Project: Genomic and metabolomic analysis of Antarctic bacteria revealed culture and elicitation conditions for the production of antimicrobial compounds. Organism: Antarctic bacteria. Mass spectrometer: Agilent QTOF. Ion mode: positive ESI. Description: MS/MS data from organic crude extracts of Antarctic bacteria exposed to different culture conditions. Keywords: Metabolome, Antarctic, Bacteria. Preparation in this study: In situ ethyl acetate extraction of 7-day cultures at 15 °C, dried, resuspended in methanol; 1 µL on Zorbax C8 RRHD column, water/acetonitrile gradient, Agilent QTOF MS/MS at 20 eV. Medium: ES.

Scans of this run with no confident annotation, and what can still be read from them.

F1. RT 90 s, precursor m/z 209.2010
51.021(15)
55.054(100) (C4H7+)
70.995(4)
76.031(5)
77.041(4)
123.018(9)
154.063(10)
Best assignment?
Ion formula C13H25N2+; adduct and structure open. A better scan would help confirm this.
Ranked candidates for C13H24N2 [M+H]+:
  N,N'-dicyclohexylmethanimidamide, C(=NC1CCCCC1)NC1CCCCC1, p=11%
  something else, p=89%

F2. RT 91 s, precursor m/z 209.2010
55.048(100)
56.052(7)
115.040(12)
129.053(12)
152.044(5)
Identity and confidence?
Ion formula C13H25N2+; adduct and structure open. A better scan would help confirm this. Some main peaks are unassigned, so the spectrum may be mixed.

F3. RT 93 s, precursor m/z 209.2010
51.021(15) (C4H3+)
53.040(10)
55.016(31)
55.054(100) (C4H7+)
68.993(16)
77.035(6)
112.038(5)
115.055(9)
117.060(6)
127.051(22)
163.051(6)
167.064(5)
Annotation?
Ion formula C13H25N2+; adduct and structure open. A better scan would help confirm this.
Ranked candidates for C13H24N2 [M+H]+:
  N,N'-dicyclohexylmethanimidamide, C(=NC1CCCCC1)NC1CCCCC1, p=13%
  something else, p=87%

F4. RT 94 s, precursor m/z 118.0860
50.024(100)
51.033(59)
58.052(11)
58.076(53)
61.018(14)
62.025(16) (CH4NO2+)
63.036(3)
73.020(17)
Identity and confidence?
Ion formula C5H12NO2+; adduct and structure open. A better scan would help confirm this.

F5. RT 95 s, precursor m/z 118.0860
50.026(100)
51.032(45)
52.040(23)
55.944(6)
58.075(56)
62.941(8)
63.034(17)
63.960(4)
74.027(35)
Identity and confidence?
Ion formula C5H12NO2+; adduct and structure open. Some main peaks are unassigned, so the spectrum may be mixed.

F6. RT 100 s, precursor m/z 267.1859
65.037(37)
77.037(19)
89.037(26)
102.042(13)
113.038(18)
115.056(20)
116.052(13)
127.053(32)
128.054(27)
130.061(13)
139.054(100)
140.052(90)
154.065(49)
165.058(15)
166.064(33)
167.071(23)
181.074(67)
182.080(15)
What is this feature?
Probably not a sample metabolite as such: calcium adduct ion, CaC14H29NO+.

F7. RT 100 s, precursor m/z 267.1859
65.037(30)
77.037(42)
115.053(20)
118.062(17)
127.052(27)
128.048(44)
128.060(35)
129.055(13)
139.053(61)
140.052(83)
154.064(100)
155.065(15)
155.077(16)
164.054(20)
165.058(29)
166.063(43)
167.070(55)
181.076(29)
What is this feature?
Probably not a sample metabolite as such: calcium adduct ion, CaC14H29NO+.

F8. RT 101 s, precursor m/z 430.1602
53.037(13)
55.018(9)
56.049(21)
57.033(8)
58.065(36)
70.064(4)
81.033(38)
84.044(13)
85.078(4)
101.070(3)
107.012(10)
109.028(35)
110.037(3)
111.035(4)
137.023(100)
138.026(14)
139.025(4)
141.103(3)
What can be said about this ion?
Candidate ion formulas, none certain: C21H24N3O7+ (score 0.29, explains 92%). Low-mass fragments fit 58.065 C3H8N+, 57.033 C3H5O+, 56.049 C3H6N+, 55.018 C3H3O+.

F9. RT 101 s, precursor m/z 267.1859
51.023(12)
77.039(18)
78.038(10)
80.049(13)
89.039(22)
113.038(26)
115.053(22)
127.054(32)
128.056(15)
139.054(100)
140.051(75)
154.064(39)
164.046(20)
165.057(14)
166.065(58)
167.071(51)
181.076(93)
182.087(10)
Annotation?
Probably not a sample metabolite as such: calcium adduct ion, CaC14H29NO+.

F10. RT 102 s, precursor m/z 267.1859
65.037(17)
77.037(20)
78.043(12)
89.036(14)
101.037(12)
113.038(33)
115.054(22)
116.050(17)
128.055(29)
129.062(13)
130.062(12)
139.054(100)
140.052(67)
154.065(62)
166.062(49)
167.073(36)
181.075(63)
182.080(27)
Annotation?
Probably not a sample metabolite as such: calcium adduct ion, CaC14H29NO+.

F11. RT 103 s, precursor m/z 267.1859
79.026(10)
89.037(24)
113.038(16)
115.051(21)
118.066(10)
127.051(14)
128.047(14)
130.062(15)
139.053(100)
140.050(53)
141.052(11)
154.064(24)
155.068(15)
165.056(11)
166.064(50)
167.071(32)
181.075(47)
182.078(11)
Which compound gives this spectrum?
Probably not a sample metabolite as such: calcium adduct ion, CaC14H29NO+.

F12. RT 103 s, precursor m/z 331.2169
115.055(13) (C9H7+)
143.073(10)
144.078(12)
156.081(11) (C11H10N+)
157.087(20)
158.096(100) (C11H12N+)
159.098(18)
170.095(32) (C12H12N+)
171.105(27)
184.113(16)
258.129(13) (C19H16N+)
259.121(13) (C18H15N2+)
284.127(10)
285.138(40)
286.142(14)
297.136(8)
299.153(59)
300.160(14)
What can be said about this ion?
[M]+ of C23H27N2; best candidate, uncertain: CN1C(=CC2=[N+](C)c3ccccc3C2(C)C)C(C)(C)c2ccccc21.
Ranked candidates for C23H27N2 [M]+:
  CN1C(=CC2=[N+](C)c3ccccc3C2(C)C)C(C)(C)c2ccccc21, p=60%
  something else, p=40%

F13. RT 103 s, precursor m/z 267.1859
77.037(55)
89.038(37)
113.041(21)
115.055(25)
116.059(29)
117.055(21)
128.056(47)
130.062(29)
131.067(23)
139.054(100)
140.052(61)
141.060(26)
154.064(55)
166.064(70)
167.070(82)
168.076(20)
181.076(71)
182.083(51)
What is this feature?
Probably not a sample metabolite as such: calcium adduct ion, CaC14H29NO+.

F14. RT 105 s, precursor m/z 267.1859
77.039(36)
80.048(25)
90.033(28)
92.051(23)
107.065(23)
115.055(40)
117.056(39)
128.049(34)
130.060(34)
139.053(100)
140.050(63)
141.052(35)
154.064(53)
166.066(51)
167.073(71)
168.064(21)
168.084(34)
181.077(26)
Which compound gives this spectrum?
Probably not a sample metabolite as such: calcium adduct ion, CaC14H29NO+.

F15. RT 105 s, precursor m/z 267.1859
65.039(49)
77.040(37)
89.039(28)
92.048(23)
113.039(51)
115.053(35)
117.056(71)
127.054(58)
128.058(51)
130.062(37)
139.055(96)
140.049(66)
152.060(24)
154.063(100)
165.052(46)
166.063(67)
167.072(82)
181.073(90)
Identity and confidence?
Probably not a sample metabolite as such: calcium adduct ion, CaC14H29NO+.
